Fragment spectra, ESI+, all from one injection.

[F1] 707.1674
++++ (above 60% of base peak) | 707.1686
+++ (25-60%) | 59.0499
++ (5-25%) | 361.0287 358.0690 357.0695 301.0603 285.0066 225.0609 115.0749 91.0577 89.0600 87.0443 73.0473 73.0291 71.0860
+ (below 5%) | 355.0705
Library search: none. No formula scored well. Small ions: 89.0600 C4H9O2+, 87.0443 C4H7O2+, 73.0291 C3H5O2+, 71.0860 C5H11+, 59.0499 C3H7O+. Elutes at 9.5 min.

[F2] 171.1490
++++ (above 60% of base peak) | 171.1489 [C9H19N2O+ precursor] 89.0713 [C3H9N2O+ loss of C6H10]
+++ (25-60%) | 72.0449 [C3H6NO+ loss of C6H13N]
++ (5-25%) | 83.0859 [C6H11+ loss of C3H8N2O]
+ (below 5%) | 154.1337 127.0977 126.1026 126.0914 124.0871 113.1074 [C6H13N2+ loss of C3H6O] 112.0883 112.0758 111.0918 110.0713 98.0714 93.0577 92.0498 90.0745 86.0968 86.0715 85.0764 84.0813 83.0609 72.0813 70.0657 60.0563 59.0610 [C2H7N2+] 55.0549 [C4H7+]
[M+H]+ of C9H18N2O; best candidate, uncertain: 3-Cyclohexyl-1,1-dimethylurea, CN(C)C(=O)NC1CCCCC1. Confidence 0.66. Elutes at 9.7 min.
Candidates for C9H18N2O [M+H]+, with the chance of each: 3-Cyclohexyl-1,1-dimethylurea, CN(C)C(=O)NC1CCCCC1 0.66; other 0.34

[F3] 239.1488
++++ (above 60% of base peak) | 89.0601 [C4H9O2+]
+++ (25-60%) | 133.0858 [C6H13O3+]
++ (5-25%) | 239.1493 [C10H23O6+ precursor] 198.0763 112.0872 111.0920 97.0764 95.0858 [C7H11+] 90.9771 85.0764 81.0702 [C6H9+] 70.0655 69.9459 57.0706 [C4H9+]
+ (below 5%) | 212.0931 195.1227 151.0964 [C6H15O4+ loss of C4H8O2] 130.0865 110.0714 109.1014 [C8H13+] 109.0761 99.0917 99.0445 [C5H7O2+] 87.0557 83.0858 [C6H11+] 69.0705 [C5H9+] 59.0610 59.0498
Tentatively pentaethylene glycol, OCCOCCOCCOCCOCCO or a related isomer (C10H22O6, [M+H]+). Confidence 0.58. Elutes at 9.7 min.
Candidates for C10H22O6 [M+H]+, with the chance of each: pentaethylene glycol, OCCOCCOCCOCCOCCO 0.43; other 0.57

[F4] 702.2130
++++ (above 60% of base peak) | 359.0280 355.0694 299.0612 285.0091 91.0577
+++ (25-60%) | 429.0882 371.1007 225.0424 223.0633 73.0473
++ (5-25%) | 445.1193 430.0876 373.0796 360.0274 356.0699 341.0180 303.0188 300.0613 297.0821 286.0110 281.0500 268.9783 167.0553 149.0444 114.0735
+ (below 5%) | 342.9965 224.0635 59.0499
Reads as siloxane background ion. Confidence 0.95. Elutes at 9.5 min.

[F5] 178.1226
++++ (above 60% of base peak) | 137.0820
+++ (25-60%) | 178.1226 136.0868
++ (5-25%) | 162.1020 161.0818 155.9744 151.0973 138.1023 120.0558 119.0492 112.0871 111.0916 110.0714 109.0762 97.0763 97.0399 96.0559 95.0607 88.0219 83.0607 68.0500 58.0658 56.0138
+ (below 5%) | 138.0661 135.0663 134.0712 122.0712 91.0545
Tentative composition C11H16NO+. Elutes at 9.6 min.

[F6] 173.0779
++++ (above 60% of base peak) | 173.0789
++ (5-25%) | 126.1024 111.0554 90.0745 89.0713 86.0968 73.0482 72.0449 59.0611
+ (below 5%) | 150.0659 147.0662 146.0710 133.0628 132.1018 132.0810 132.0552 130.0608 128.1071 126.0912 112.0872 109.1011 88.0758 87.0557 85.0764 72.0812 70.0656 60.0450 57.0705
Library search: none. No formula scored well. Small ions: 112.0872 C5H10N3+, 111.0554 C5H7N2O+, 57.0705 C4H9+. Elutes at 9.5 min.

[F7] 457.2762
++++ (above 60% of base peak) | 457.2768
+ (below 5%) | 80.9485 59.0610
Tentative composition C28H41O3S+. This scan alone may not settle the call. Elutes at 9.7 min.

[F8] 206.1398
++++ (above 60% of base peak) | 206.1396 [C10H16N5+ precursor] 165.1133 [C8H13N4+ loss of C2H3N]
+++ (25-60%) | 191.1429 189.1134 [C10H13N4+ loss of NH3] 164.0928 [C7H10N5+ loss of C3H6] 163.0974 [C8H11N4+ loss of C2H5N] 148.0867 [C8H10N3+ loss of C2H6N2] 124.0868 [C6H10N3+ loss of C4H6N2] 122.0714 [C6H8N3+ loss of C4H8N2] 116.0529 115.9642 73.0653
++ (5-25%) | 166.0975 165.0769 164.1173 156.9904 137.0819 [C6H9N4+ loss of C4H7N] 136.0867 [C7H10N3+ loss of C3H6N2] 123.0917 [C7H11N2+ loss of C3H5N3] 112.0871 [C5H10N3+ loss of C5H6N2] 111.0919 [C6H11N2+ loss of C4H5N3] 110.0715 [C5H8N3+ loss of C5H8N2] 109.0764 [C6H9N2+ loss of C4H7N3] 98.0716 [C4H8N3+] 97.0763 [C5H9N2+] 95.0606 [C5H7N2+] 83.0608 [C4H7N2+] 56.0501 [C3H6N+]
The ion is C10H16N5+. This scan alone may not settle the call. Confidence 0.95. Elutes at 9.7 min.

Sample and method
Instrument: Q Exactive
Run type: standard
Method: C18 positive ESI Q Exactive Plus
Data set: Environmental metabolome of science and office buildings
Keywords: built environment
